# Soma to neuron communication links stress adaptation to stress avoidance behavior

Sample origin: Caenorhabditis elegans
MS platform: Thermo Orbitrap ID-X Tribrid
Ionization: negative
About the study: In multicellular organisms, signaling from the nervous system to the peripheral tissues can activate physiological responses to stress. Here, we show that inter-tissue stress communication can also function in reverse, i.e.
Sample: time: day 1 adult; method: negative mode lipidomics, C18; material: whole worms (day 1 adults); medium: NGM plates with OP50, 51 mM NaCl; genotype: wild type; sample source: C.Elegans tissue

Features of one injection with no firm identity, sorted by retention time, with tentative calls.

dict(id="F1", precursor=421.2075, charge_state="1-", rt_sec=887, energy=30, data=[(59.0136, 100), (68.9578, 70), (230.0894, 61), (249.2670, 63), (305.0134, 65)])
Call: Ion formula probably C19H33O10-. A better scan would help confirm this. Some main peaks are unassigned, so the spectrum may be mixed. The spectrum may be mixed.

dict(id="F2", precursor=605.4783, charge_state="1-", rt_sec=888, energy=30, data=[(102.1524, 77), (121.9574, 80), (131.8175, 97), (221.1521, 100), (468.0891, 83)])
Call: Ion formula probably C37H65O6-. A better scan would help confirm this. Some main peaks are unassigned, so the spectrum may be mixed.

dict(id="F3", precursor=433.2074, charge_state="1-", rt_sec=888, energy=30, data=[(57.0346, 19, "C3H5O-"), (59.0138, 100, "C2H3O2-"), (87.0090, 35, "C3H3O3-"), (145.1758, 20), (244.9774, 39), (352.3372, 18)])
Call: Ion formula probably C20H33O10-. A better scan would help confirm this. Confidence 0.86.

dict(id="F4", precursor=387.2019, rt_sec=888, energy=30, data=[(59.0138, 100, "C2H3O2-"), (73.9700, 16), (87.0094, 19, "C3H3O3-"), (299.2648, 17), (341.0704, 16), (387.2032, 27, "C19H31O8- precursor")])
Call: Ion formula probably C19H31O8-. Confidence 0.89. The spectrum may be mixed.

dict(id="F5", precursor=740.5591, rt_sec=889, energy=30, data=[(277.2172, 3), (279.1928, 3), (279.2327, 100, "C18H31O2-"), (280.2369, 6), (281.2496, 8), (293.2492, 8, "C19H33O2-"), (460.3225, 3), (478.3322, 7), (740.5607, 13, "C42H79NO7P- precursor")])
Call: Ion formula probably C42H79NO7P-.

dict(id="F6", precursor=347.1706, charge_state="1-", rt_sec=889, energy=30, data=[(59.0138, 100, "C2H3O2-"), (113.0611, 29, "C6H9O2-"), (343.6660, 18)])
Call: The ion is C16H27O8-. Confidence 0.99.

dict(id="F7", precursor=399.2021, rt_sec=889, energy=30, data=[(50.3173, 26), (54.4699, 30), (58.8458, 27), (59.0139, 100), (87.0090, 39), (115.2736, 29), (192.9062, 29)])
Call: Ion formula probably C20H31O8-. Some main peaks are unassigned, so the spectrum may be mixed. The spectrum may be mixed.

dict(id="F8", precursor=271.1548, rt_sec=889, energy=30, data=[(59.0138, 100, "C2H3O2-"), (63.0441, 42), (87.0088, 48, "C3H3O3- (C11H20O2 lost)"), (123.1467, 40), (193.8515, 37), (199.0410, 42), (227.1295, 54, "C12H19O4- (C2H4O lost)"), (271.1557, 70, "C14H23O5- precursor")])
Call: Ion formula probably C14H23O5-. Confidence 0.65. The spectrum may be mixed.

dict(id="F9", precursor=517.2649, charge_state="1-", rt_sec=889, energy=30, data=[(59.0138, 100, "C2H3O2-"), (99.0456, 38, "C5H7O2-"), (113.0610, 45, "C6H9O2-"), (321.3014, 39), (338.7085, 35)])
Call: Ion formula probably C25H41O11-. A better scan would help confirm this. Confidence 0.81. The spectrum may be mixed.

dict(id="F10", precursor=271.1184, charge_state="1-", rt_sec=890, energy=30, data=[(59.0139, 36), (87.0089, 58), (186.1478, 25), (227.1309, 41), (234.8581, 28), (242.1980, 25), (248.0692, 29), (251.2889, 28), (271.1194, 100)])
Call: The ion is C13H19O6-. A better scan would help confirm this.

dict(id="F11", precursor=417.2125, charge_state="1-", rt_sec=890, energy=30, data=[(59.0138, 100, "C2H3O2-"), (141.3636, 11), (148.3198, 10), (153.3746, 11), (189.6597, 10)])
Call: The ion is C20H33O9-. A better scan would help confirm this. Confidence 0.95. The spectrum may be mixed.

dict(id="F12", precursor=287.1134, rt_sec=890, energy=30, data=[(59.0138, 100, "C2H3O2-"), (87.0087, 5, "C3H3O3-"), (174.8009, 3), (203.9738, 7), (227.9724, 14), (228.9816, 4), (287.1137, 9, "C13H19O7- precursor")])
Call: Ion formula probably C13H19O7-. Confidence 0.56. The spectrum may be mixed.

dict(id="F13", precursor=327.1447, rt_sec=890, energy=30, data=[(59.0138, 100, "C2H3O2-"), (80.0567, 31), (113.0608, 39, "C6H9O2-"), (316.9405, 28), (327.1439, 30, "C16H23O7- precursor")])
Call: Ion formula probably C16H23O7-. Confidence 0.64. The spectrum may be mixed.

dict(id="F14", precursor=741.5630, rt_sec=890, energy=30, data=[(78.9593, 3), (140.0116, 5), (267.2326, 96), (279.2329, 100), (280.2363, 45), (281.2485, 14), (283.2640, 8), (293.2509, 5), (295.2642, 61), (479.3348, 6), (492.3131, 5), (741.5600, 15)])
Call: Ion formula probably C42H79NO7P-.

dict(id="F15", precursor=459.2593, rt_sec=890, energy=30, data=[(59.0139, 100, "C2H3O2-"), (81.0992, 19), (97.0663, 30, "C6H9O-"), (112.1529, 18), (124.1683, 19), (191.1730, 20)])
Call: Ion formula probably C23H39O9-. Confidence 0.59. The spectrum may be mixed.

dict(id="F16", precursor=667.5509, charge_state="1-", rt_sec=890, energy=30, data=[(175.1114, 13), (181.0617, 13), (182.7799, 14), (381.4048, 13), (607.5295, 36, "C38H71O5- (C2H4O2 lost)"), (625.5425, 100, "C38H73O6- (C2H2O lost)"), (626.5521, 20), (667.5538, 97, "C40H75O7- precursor")])
Call: Ion formula probably C40H75O7-.

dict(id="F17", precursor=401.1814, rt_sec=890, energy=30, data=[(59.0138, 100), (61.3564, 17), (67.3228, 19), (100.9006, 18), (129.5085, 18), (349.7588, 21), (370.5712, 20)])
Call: The ion is C19H29O9-. A better scan would help confirm this. Some main peaks are unassigned, so the spectrum may be mixed. The spectrum may be mixed.

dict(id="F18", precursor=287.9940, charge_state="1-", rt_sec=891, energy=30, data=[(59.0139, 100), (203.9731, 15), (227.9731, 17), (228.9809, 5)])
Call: Losses from the precursor: C2H4O2 to 227.9731. Formula candidates: C8H8N3O5P2-, score 0.68; C6H11NO8PS-, score 0.15. The first would be C8H9N3O5P2 as [M-H]-. Assuming C8H8N3O5P2-: main product ions: 227.9731 C6H4N3O3P2-, 203.9731 C4H4N3O3P2-, 59.0139 C2H3O2-.

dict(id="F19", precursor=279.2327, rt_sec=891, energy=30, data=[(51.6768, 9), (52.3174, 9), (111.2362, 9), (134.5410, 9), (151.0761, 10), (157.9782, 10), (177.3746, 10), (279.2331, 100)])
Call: Ion formula probably C18H31O2-. A better scan would help confirm this.
